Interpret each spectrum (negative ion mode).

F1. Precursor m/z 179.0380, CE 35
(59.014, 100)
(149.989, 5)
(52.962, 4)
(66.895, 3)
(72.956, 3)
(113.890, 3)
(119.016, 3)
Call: Likely formula C6H12O4S ([M-H]-, ion C6H11O4S-). This scan alone may not settle the call. Estimated probability 0.84. Retention 19.5 min.
Peak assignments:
  59.014 C2H3O2-

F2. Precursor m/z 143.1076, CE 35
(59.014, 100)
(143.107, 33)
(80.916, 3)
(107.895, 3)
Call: Likely formula C8H16O2 ([M-H]-, ion C8H15O2-). Estimated probability 0.75. Retention 19.5 min.
Ranked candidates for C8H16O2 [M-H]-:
  Hexyl acetate, CCCCCCOC(C)=O, p=0.25
  something else, p=0.75
Peak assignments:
  143.107 C8H15O2- (precursor)
  59.014 C2H3O2- (C6H12 lost)

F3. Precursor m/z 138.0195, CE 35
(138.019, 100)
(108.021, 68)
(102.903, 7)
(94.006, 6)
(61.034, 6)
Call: Likely formula C6H5NO3 ([M-H]-, ion C6H4NO3-). Retention 19.5 min.

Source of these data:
Species: Vibrio cholerae
MS platform: Thermo Fusion Orbitrap
Sample: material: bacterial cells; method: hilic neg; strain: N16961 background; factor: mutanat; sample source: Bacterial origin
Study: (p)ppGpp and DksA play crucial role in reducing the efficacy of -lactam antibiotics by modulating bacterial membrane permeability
